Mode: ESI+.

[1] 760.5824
104.0061 5
125.0071 5
127.1073 5
133.0860 7
146.9795 11
165.0122 6
182.9434 5
184.0730 100 C5H15NO4P+
185.0766 13
185.1467 6
203.0635 5
281.1677 5
283.2348 7
291.1817 6
325.1972 9 C25H25+
363.1680 6
378.3282 6
453.3070 7
524.3676 7 C26H55NO7P+
558.3724 5
577.5201 5 C37H69O4+
581.3337 6
618.5427 7
661.6187 5
694.0800 6
723.6906 7
725.6027 5
760.5892 5 C42H83NO8P+ (precursor)
What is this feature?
Likely the lipid PC 34:1 (C42H82NO8P, [M+H]+). Estimated probability 0.75. Eluted at 499 s.

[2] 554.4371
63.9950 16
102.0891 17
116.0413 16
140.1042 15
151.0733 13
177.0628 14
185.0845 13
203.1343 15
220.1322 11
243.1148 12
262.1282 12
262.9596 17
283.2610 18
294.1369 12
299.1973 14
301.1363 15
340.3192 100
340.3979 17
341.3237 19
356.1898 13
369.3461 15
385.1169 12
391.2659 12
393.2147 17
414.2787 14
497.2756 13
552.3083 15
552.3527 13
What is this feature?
Best ion formula, uncertain: C32H60NO6+. A better scan would help confirm this. Much of the strong signal is not assigned to this ion. Eluted at 500 s.

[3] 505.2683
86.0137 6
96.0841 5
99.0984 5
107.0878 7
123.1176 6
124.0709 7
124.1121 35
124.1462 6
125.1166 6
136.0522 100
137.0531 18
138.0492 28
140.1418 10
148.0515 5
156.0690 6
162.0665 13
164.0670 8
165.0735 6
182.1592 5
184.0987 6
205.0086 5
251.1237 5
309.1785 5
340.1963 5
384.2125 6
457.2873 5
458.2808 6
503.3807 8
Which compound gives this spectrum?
Fragments with one fitting formula: 124.1121 C8H14N+, 123.1176 C9H15+. Eluted at 501 s.

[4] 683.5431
226.9499 6
231.0591 5
288.1502 5
318.7765 5
320.1480 7
327.2004 5 C14H31O8+
350.2792 6
352.2613 6
353.1535 8
353.2668 100
353.3298 5
354.2674 36
360.1473 5
383.1532 5
496.2771 9
539.3718 5
551.3226 13
551.4139 5
552.3356 9
594.4868 6
599.9421 5
607.3070 9
607.3971 19
608.3834 8
617.2181 5
664.4485 8
680.4018 6
680.4783 6
Identity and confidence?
Ion formula C38H76NaO8+; adduct and structure open. A better scan would help confirm this. Estimated probability 0.97. Eluted at 505 s.

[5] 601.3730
72.9794 4
101.0633 4
107.0482 9 C7H7O+
117.0521 4
149.0580 19
162.0861 4
163.1099 29
192.8806 4
219.1051 4
219.1727 7 C15H23O+
220.1762 4
237.1145 4
267.1222 100 C14H19O5+
268.1254 13
269.1192 4 C17H17O3+
285.1239 5
323.1841 80 C18H27O5+
323.2307 6
324.1867 15
380.2507 5
415.1732 34 C23H27O7+
416.1811 9
471.2388 17 C27H35O7+
472.2414 7
505.3427 4
505.3923 5
527.2965 17 C31H43O7+
528.3073 5
Identity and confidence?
C35H53O8+; most likely C35H52O8 as [M+H]+. No structure assigned. Likely class: Benzene and substituted derivatives. Estimated probability 0.77. Eluted at 510 s.
Chance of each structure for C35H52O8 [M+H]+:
CC(C)(C)c1cc(CCC(=O)OCC(CO)(CO)COC(=O)CCc2cc(C(C)(C)C)c(O)c(C(C)(C)C)c2)ccc1O (in silico) 12%
something else 88%

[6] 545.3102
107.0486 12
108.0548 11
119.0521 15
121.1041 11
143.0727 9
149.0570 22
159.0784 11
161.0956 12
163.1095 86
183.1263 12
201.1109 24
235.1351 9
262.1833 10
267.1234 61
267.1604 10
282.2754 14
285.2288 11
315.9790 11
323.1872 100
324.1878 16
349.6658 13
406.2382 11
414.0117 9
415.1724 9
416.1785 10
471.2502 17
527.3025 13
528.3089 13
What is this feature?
Ion formula C31H45O8+; adduct and structure open. A better scan would help confirm this. Eluted at 510 s.

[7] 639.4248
169.0947 9
173.1042 10
192.1359 9
219.0953 8
219.1730 100 C15H23O+
220.1774 17
220.2013 9
221.1834 8
221.7958 8
260.1722 8
262.3153 9
264.2647 14
266.1800 8
280.1453 8
282.2888 10
283.2682 10
287.1573 9
290.1413 8
291.1342 10
308.1552 8
321.2018 10
334.1626 15
407.2645 8
528.2939 13
583.3610 35 C35H51O7+
584.3644 15
585.3719 11
639.4244 64 C39H59O7+ (precursor)
Identity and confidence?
Best ion formula, uncertain: C39H59O7+. Another ion of the same compound would help confirm this. Estimated probability 0.69. Eluted at 511 s.

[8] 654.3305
120.9356 8
160.1205 9
203.1031 9
204.0845 8
264.2690 11 C18H34N+
277.1355 9
295.1945 7
306.1671 15
337.0258 24
340.3391 7
393.0870 25 C15H23O8P2+
394.0904 12
413.0736 9
472.9887 7
504.3353 8
525.1809 22 C25H35O8P2+
525.2735 7
526.1766 9 C24H34NO8P2+
527.1841 9
537.2455 9
581.2421 100 C29H43O8P2+
582.2438 42
583.2494 16
586.4634 8
637.3054 69 C33H51O8P2+
638.3038 34 C32H50NO8P2+
639.3179 9
651.3738 10
Best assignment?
Best ion formula, uncertain: C33H54NO8P2+. The call may need more than this one scan. Estimated probability 0.55. Eluted at 520 s.

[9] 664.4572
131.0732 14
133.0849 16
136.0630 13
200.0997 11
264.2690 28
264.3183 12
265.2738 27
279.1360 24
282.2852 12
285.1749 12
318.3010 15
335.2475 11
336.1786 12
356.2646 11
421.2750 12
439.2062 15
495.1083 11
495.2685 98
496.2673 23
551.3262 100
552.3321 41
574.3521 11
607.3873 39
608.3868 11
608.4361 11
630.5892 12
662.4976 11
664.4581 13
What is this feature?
Best ion formula, uncertain: C42H64O4P+. The selected precursor is its M+1 isotope peak. Estimated probability 0.69. Eluted at 520 s.

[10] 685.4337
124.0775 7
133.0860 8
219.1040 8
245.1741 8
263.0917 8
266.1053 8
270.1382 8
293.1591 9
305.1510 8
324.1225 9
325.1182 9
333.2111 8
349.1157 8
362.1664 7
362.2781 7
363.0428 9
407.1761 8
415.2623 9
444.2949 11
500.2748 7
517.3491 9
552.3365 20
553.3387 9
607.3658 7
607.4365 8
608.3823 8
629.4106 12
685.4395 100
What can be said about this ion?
Best ion formula, uncertain: C42H63NaO4P+. Another ion of the same compound would help confirm this. Eluted at 524 s.

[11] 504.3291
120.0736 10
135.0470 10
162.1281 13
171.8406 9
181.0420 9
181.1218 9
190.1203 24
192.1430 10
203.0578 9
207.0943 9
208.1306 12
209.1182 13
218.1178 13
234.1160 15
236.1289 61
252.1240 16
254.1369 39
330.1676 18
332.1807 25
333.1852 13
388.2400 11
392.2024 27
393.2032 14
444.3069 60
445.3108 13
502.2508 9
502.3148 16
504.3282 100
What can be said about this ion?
Neutral losses: C2H4O2 to 444.3069. Fragments with one fitting formula: 162.1281 C11H16N+. Eluted at 525 s.

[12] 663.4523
83.0836 10
117.1058 8
137.0620 8
160.0451 9
204.2066 9
264.2660 18
270.8771 10
283.2748 8
317.1956 7
327.0746 7
361.2059 16
383.1321 8
392.7968 8
439.1995 33
440.2002 15
447.2878 8
451.8436 10
490.8493 8
495.2637 100 C30H40O4P+
496.2704 30
496.3433 7
551.3262 59 C34H48O4P+
552.3321 20
553.3314 15
561.3730 8
607.3864 33 C38H56O4P+
608.3914 13
663.4513 10 C42H64O4P+ (precursor)
Annotation?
Tentatively Tris(2,4-di-tert-butylphenyl)phosphate, CC(C)(C)c1ccc(OP(=O)(Oc2ccc(C(C)(C)C)cc2C(C)(C)C)Oc2ccc(C(C)(C)C)cc2C(C)(C)C)c(C(C)(C)C)c1 or a related isomer (C42H63O4P, [M+H]+). Likely class: Organic phosphoric acids and derivatives. Estimated probability 0.58. Eluted at 531 s.
Chance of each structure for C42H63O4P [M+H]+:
Tris(2,4-di-tert-butylphenyl)phosphate, CC(C)(C)c1ccc(OP(=O)(Oc2ccc(C(C)(C)C)cc2C(C)(C)C)Oc2ccc(C(C)(C)C)cc2C(C)(C)C)c(C(C)(C)C)c1 43%
tris(2,6-ditert-butylphenyl) phosphate, CC(C)(C)c1cccc(C(C)(C)C)c1OP(=O)(Oc1c(C(C)(C)C)cccc1C(C)(C)C)Oc1c(C(C)(C)C)cccc1C(C)(C)C 4%
something else 53%

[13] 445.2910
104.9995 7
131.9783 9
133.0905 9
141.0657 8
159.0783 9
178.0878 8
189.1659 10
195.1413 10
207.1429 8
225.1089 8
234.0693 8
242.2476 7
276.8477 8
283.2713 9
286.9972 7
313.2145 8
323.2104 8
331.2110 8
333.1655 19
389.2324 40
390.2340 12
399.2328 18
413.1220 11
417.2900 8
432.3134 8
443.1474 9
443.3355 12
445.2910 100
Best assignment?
Best ion formula, uncertain: C25H42NaO5+. Another ion of the same compound would help confirm this. Eluted at 536 s.

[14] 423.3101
109.0284 7 C6H5O2+
111.0428 8 C6H7O2+
116.0840 7
121.0317 7
135.0423 7
135.0838 7
137.0246 6 C7H5O3+
149.0229 7 C8H5O3+
149.1297 6
153.0539 19 C8H9O3+
154.0934 7
155.0630 7
163.0338 8
166.1221 7
176.1090 7
181.1188 10
191.1064 10 C12H15O2+
193.0858 6 C11H13O3+
202.1098 6
202.1324 7
209.1169 100 C12H17O3+
210.1204 14
219.1015 11 C13H15O3+
235.8212 7
237.1111 44 C13H17O4+
285.1815 6
311.2859 6
331.2108 9
Identity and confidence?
Best ion formula, uncertain: C25H43O5+. Estimated probability 0.58. Eluted at 538 s.

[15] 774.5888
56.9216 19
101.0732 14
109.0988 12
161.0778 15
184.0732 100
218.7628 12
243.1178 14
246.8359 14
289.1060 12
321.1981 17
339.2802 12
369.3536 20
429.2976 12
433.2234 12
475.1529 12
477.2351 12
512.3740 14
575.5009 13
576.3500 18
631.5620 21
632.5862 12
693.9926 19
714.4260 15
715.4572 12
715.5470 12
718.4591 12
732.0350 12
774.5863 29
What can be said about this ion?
Tentatively the lipid PC 34:3 (C42H78NO8P, [M+NH4]+). The selected precursor is its M+1 isotope peak. Estimated probability 0.53. Eluted at 546 s.

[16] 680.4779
101.0912 11
108.0837 13
117.0926 14
117.0985 13
125.0959 14 C8H13O+
175.1317 11
264.2694 24 C18H34N+
308.1411 12
311.0722 12
314.1510 11 C15H25NO4P+
320.1657 13
330.2097 11
348.1905 11
359.1520 11
382.1421 11
389.2041 11
418.3262 11
425.3075 13
495.2628 87 C30H40O4P+
496.2593 30 C29H39NO4P+
551.3285 100 C34H48O4P+
551.4150 11
552.3315 32
553.5303 14
607.3895 62 C38H56O4P+
608.4008 22
663.4521 38 C42H64O4P+
664.4567 36
Which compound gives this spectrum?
Best ion formula, uncertain: C42H67NO4P+. Estimated probability 0.58. Eluted at 548 s.

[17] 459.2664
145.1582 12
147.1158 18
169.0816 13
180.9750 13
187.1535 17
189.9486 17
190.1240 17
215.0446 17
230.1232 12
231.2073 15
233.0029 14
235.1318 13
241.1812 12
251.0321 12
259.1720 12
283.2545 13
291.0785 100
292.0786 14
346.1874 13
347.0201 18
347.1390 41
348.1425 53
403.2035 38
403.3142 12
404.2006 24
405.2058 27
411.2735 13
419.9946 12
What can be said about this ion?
Neutral losses: C4H8 to 403.2035. Fragments with one fitting formula: 145.1582 C9H21O+. Eluted at 549 s.

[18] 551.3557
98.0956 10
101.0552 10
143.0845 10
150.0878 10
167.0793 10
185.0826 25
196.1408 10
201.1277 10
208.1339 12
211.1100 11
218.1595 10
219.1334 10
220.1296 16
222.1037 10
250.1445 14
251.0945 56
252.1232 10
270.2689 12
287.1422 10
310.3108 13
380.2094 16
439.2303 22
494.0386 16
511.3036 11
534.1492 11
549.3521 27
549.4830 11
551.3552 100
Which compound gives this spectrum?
Best ion formula, uncertain: C29H52NaO8+. A better scan would help confirm this. Eluted at 559 s.

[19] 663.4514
138.0527 6
184.0742 7
200.8655 7
252.2664 7
258.1495 6
262.2893 7
264.2665 21
265.2239 7
294.0923 8
297.1273 6
310.8582 6
361.1928 6
406.2017 7
413.2715 6
419.4205 7
439.2028 26 C26H32O4P+
495.2662 100 C30H40O4P+
496.2662 47
497.2747 14
551.3293 63 C34H48O4P+
552.3279 34
605.4055 9
607.3894 28 C38H56O4P+
608.3932 19
660.4420 7
661.3930 16
661.4351 12
663.4509 14 C42H64O4P+ (precursor)
Which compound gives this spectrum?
Tentatively Tris(2,4-di-tert-butylphenyl)phosphate, CC(C)(C)c1ccc(OP(=O)(Oc2ccc(C(C)(C)C)cc2C(C)(C)C)Oc2ccc(C(C)(C)C)cc2C(C)(C)C)c(C(C)(C)C)c1 (C42H63O4P, [M+H]+). Likely class: Organic phosphoric acids and derivatives. Estimated probability 0.52. Eluted at 561 s.
Chance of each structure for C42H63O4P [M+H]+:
Tris(2,4-di-tert-butylphenyl)phosphate, CC(C)(C)c1ccc(OP(=O)(Oc2ccc(C(C)(C)C)cc2C(C)(C)C)Oc2ccc(C(C)(C)C)cc2C(C)(C)C)c(C(C)(C)C)c1 52%
something else 48%

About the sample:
MS platform: maXis
Run type: blank
Data set: CF Strains ASM Media
Tags: Cystic Fibrosis, isolates, pathogen
